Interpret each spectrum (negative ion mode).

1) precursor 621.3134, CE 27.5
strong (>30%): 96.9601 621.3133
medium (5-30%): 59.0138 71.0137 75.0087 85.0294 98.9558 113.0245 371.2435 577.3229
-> Low-mass fragments fit 113.0245 C5H5O3-, 85.0294 C4H5O2-, 75.0087 C2H3O3-, 71.0137 C3H3O2-, 59.0138 C2H3O2-.

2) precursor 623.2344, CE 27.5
strong (>30%): 59.0137 [C2H3O2-] 341.1389 [C20H21O5-]
medium (5-30%): 283.0970 311.0922 [C18H15O5-] 326.1153 342.1421
weak (<5%): 255.1028 298.1219 312.0960 325.1073
-> C30H39O14-; most likely C28H36O12 as [M+CH3COO]-. No structure assigned.

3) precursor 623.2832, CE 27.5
strong (>30%): 78.9590 [O3P-] 152.9958 [C3H6O5P-] 209.1182 [C12H17O3-] 591.2571 [C27H44O12P- (CH4O lost)] 623.2833 [C28H48O13P- precursor]
medium (5-30%): 83.0503 [C5H7O-] 96.9695 [H2O4P-] 227.1291 [C12H19O4-] 363.1214 [C15H24O8P-] 395.1468
-> Tentative composition C28H48O13P-.

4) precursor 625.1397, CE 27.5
strong (>30%): 271.0244 300.0272 [C15H8O7-•] 301.0348 463.0877 [C21H19O12-]
medium (5-30%): 151.0036 178.9985 255.0296 299.0201 464.0907 625.1378 [C27H29O17- precursor]
-> Tentatively q-Gal-glu, O=c1c(OC2OC(CO)C(O)C(O)C2O)c(-c2ccc(O)c(O)c2)oc2cc(OC3OC(CO)C(O)C(O)C3O)cc(O)c12 or a related isomer (C27H30O17, [M-H]-).
Structure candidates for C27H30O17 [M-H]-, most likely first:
  0.61 q-Gal-glu, O=c1c(OC2OC(CO)C(O)C(O)C2O)c(-c2ccc(O)c(O)c2)oc2cc(OC3OC(CO)C(O)C(O)C3O)cc(O)c12
  0.04 COC1OC(Oc2cc(O)c3c(=O)c(OC4OC(CO)C(O)C(O)C4O)c(-c4ccc(O)c(O)c4)oc3c2)C(O)C(O)C1O
  0.35 other

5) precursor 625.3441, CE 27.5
strong (>30%): 375.2748 [C20H39O6-] 625.3441 [C29H53O14- precursor]
medium (5-30%): 59.0138 [C2H3O2-] 61.9883 71.0138 [C3H3O2-] 75.0087 [C2H3O3-] 85.0295 [C4H5O2-] 99.0088 [C4H3O3-] 113.0245 [C5H5O3-] 249.0613 [C9H13O8-]
-> Tentative composition C29H53O14-.

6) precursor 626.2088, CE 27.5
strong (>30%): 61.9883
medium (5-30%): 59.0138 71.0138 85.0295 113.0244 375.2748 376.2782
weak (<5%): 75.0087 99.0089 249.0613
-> Ranked ion formulas (unconfirmed): C29H40NO10S2- 0.12. Low-mass fragments fit 113.0244 C5H5O3-, 85.0295 C4H5O2-, 71.0138 C3H3O2-, 59.0138 C2H3O2-.

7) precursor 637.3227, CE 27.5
strong (>30%): 619.3116 [C33H47O11- (H2O lost)]
medium (5-30%): 59.0138 [C2H3O2-] 71.0137 [C3H3O2-] 125.0973 [C8H13O-] 209.1181 [C12H17O3-] 231.1391 [C15H19O2-] 383.2221 401.2326 620.3147 637.3194 [C33H49O12- precursor]
-> Tentative composition C33H49O12-.

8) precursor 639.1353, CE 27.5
strong (>30%): 271.0245 300.0272 [C15H8O7-•] 301.0345 463.0879 [C21H19O12-] 639.1348 [C31H27O15- precursor]
medium (5-30%): 96.9601 116.9285 151.0034 243.0296 [C13H7O5-] 255.0297
-> Tentatively Quercetin-3-O-(6"-feruloyl)-.beta.-galactopyranoside, COc1cc(C=CC(=O)OCC2OC(Oc3c(-c4ccc(O)c(O)c4)oc4cc(O)cc(O)c4c3=O)C(O)C(O)C2O)ccc1O or a related isomer (C31H28O15, [M-H]-).
Structure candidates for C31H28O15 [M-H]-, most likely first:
  0.38 Quercetin-3-O-(6"-feruloyl)-.beta.-galactopyranoside, COc1cc(C=CC(=O)OCC2OC(Oc3c(-c4ccc(O)c(O)c4)oc4cc(O)cc(O)c4c3=O)C(O)C(O)C2O)ccc1O
  0.03 COc1ccc(C=CC(=O)OCC2OC(Oc3c(-c4ccc(O)c(O)c4)oc4cc(O)cc(O)c4c3=O)C(O)C(O)C2O)cc1O (in silico)
  0.59 other

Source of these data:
Species named by the depositors: Camellia sinensis
Instrument: Q Exactive
Data set: Reference metabolome of Camellia sinensis, several tissues, redundant spectra removed
